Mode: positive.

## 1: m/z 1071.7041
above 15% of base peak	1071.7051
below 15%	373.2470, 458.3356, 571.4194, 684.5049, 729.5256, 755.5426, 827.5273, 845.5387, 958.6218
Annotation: Tentatively Lichenysin-G8a, CCC(C)CCCCCCCCC1CC(=O)NC(CCC(N)=O)C(=O)NC(CC(C)C)C(=O)NC(CC(C)C)C(=O)NC(C(C)CC)C(=O)NC(CC(=O)O)C(=O)NC(CC(C)C)C(=O)NC(C(C)CC)C(=O)O1 or a related isomer (C54H96N8O12, [M+Na]+). Class: Peptidomimetics. RT 9.2 min.
Peak assignments: m/z 458.3356 C25H45N3NaO3+ | m/z 1071.7051 C54H96N8NaO12+ (precursor)

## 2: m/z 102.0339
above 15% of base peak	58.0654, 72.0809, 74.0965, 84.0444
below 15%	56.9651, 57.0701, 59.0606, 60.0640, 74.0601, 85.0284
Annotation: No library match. No formula scored well. RT 9.2 min.

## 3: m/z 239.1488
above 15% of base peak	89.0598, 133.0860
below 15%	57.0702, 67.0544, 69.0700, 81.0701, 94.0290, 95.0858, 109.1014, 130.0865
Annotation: Likely pentaethylene glycol, OCCOCCOCCOCCOCCO (C10H22O6, [M+H]+). Class: Organooxygen compounds. RT 9.2 min.
Peak assignments: m/z 57.0702 C4H9+ | m/z 67.0544 C5H7+ | m/z 69.0700 C5H9+ | m/z 81.0701 C6H9+ | m/z 89.0598 C4H9O2+ (*CCOCCO) | m/z 95.0858 C7H11+ | m/z 109.1014 C8H13+ | m/z 133.0860 C6H13O3+ (*CCOCCOCCO)
Candidates for C10H22O6 [M+H]+, with the chance of each: pentaethylene glycol, OCCOCCOCCOCCOCCO 0.86 | not listed 0.14

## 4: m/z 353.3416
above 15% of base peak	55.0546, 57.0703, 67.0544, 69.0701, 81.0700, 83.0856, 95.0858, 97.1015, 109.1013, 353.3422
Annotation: Likely the lipid FA 23:1 (C23H44O2, [M+H]+). RT 9.2 min.
Peak assignments: m/z 55.0546 C4H7+ | m/z 57.0703 C4H9+ | m/z 67.0544 C5H7+ | m/z 69.0701 C5H9+ | m/z 81.0700 C6H9+ | m/z 83.0856 C6H11+ | m/z 95.0858 C7H11+ | m/z 97.1015 C7H13+ | m/z 109.1013 C8H13+ | m/z 353.3422 C23H45O2+ (precursor)

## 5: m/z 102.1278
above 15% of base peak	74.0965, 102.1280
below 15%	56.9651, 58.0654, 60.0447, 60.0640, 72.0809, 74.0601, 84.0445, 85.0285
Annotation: Likely Triethylamine, CCN(CC)CC (C6H15N, [M+H]+). RT 9.2 min.

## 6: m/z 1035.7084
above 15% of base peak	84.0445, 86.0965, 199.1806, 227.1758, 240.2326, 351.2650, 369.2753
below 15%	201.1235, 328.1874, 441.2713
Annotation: Tentatively Halobacillin, CCCCCCCCCCCCC1CC(=O)NC(CCC(N)=O)C(=O)NC(CC(C)C)C(=O)NC(CC(C)C)C(=O)NC(C(C)C)C(=O)NC(CC(=O)O)C(=O)NC(CC(C)C)C(=O)NC(C(C)CC)C(=O)O1 or a related isomer (C53H94N8O12, [M+H]+). Class: Peptidomimetics. RT 9.2 min.
Peak assignments: m/z 84.0445 C4H6NO+ | m/z 86.0965 C5H12N+ | m/z 199.1806 C11H23N2O+ | m/z 201.1235 C9H17N2O3+ | m/z 227.1758 C12H23N2O2+ | m/z 240.2326 C15H30NO+ | m/z 351.2650 C20H35N2O3+

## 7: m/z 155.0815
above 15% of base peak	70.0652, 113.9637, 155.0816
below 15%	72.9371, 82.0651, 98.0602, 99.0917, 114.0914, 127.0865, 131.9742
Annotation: Likely Cyclo-prolylglycine, O=C1NCC(=O)N2CCCC12 or a close isomer (C7H10N2O2, [M+H]+). Class: Carboxylic acids and derivatives. RT 9.2 min.
Peak assignments: m/z 70.0652 C4H8N+ | m/z 82.0651 C5H8N+ | m/z 98.0602 C5H8NO+ | m/z 99.0917 C5H11N2+ | m/z 127.0865 C6H11N2O+ | m/z 155.0816 C7H11N2O2+ (precursor)
Candidates for C7H10N2O2 [M+H]+, with the chance of each: Cyclo-prolylglycine, O=C1NCC(=O)N2CCCC12 0.75 | not listed 0.25

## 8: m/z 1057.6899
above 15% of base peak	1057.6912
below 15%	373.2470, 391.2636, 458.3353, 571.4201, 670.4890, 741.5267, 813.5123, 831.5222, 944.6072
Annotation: Tentatively Halobacillin, CCCCCCCCCCCCC1CC(=O)NC(CCC(N)=O)C(=O)NC(CC(C)C)C(=O)NC(CC(C)C)C(=O)NC(C(C)C)C(=O)NC(CC(=O)O)C(=O)NC(CC(C)C)C(=O)NC(C(C)CC)C(=O)O1 or a related isomer (C53H94N8O12, [M+Na]+). RT 9.2 min.

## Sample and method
Sample origin: Bacillus licheniformis
MS platform: Q Exactive Plus
Preparation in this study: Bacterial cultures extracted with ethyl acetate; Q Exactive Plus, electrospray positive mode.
Run details: method: Q Exactive Plus, positive ESI; material: bacterial culture extract from marine coral isolate; extract: ethyl acetate
Data set: 18 Bacterial Strains 03092020
Accession: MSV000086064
